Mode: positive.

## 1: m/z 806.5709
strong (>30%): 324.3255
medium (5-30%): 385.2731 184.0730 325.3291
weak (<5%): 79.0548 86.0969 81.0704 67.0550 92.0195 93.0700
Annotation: Ion formula C46H81NO8P+; adduct and structure open. Elutes at 16.9 min.

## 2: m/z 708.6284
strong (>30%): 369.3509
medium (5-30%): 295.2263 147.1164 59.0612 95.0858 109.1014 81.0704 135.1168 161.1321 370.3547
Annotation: C47H82NO3+; most likely C47H78O3 as [M+NH4]+. No structure assigned. Elutes at 17.3 min.

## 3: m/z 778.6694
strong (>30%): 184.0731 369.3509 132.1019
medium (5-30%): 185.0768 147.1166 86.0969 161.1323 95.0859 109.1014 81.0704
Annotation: Fragments with one fitting formula: 161.1323 C12H17+, 132.1019 C6H14NO2+, 109.1014 C8H13+, 95.0859 C7H11+, 86.0969 C5H12N+, 81.0704 C6H9+. Formula: undetermined. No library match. Elutes at 16.2 min.

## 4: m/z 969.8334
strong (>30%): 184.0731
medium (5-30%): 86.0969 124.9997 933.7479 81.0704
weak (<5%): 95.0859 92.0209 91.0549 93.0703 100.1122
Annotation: Fragments with one fitting formula: 86.0969 C5H12N+, 81.0704 C6H9+. Formula: undetermined. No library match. Elutes at 17.6 min.

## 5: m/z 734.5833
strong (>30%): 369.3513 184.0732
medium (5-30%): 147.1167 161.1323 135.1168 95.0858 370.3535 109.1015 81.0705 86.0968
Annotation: Fragments with one fitting formula: 147.1167 C11H15+, 135.1168 C10H15+, 109.1015 C8H13+, 95.0858 C7H11+, 86.0968 C5H12N+, 81.0705 C6H9+. Formula: undetermined. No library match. Elutes at 16.3 min.

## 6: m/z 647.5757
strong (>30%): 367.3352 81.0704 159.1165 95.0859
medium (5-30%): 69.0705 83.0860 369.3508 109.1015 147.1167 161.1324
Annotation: Best ion formula, uncertain: C45H75O2+. Class: Steroids and steroid derivatives. Elutes at 17.8 min.
Assigned peaks: 69.0705: C5H9+; 81.0704: C6H9+; 83.0860: C6H11+; 95.0859: C7H11+; 109.1015: C8H13+; 147.1167: C11H15+; 159.1165: C12H15+; 161.1324: C12H17+

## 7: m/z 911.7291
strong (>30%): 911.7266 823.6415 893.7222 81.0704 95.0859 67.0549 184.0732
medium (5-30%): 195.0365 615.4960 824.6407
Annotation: Neutral losses: H2O to 893.7222. Fragments with one fitting formula: 95.0859 C7H11+, 81.0704 C6H9+, 67.0549 C5H7+. Formula: undetermined. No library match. Elutes at 17.0 min.

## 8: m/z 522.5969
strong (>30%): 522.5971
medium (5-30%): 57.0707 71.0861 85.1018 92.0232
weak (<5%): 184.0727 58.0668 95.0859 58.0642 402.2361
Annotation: Fragments with one fitting formula: 95.0859 C7H11+, 85.1018 C6H13+, 71.0861 C5H11+. Formula: undetermined. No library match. Elutes at 16.5 min.

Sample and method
Organism: Homo sapiens
Acquired on: Q-Exactive MS
Study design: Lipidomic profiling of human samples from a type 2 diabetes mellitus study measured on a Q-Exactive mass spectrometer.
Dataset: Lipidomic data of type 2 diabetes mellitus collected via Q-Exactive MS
Keywords: metabolomics
MassIVE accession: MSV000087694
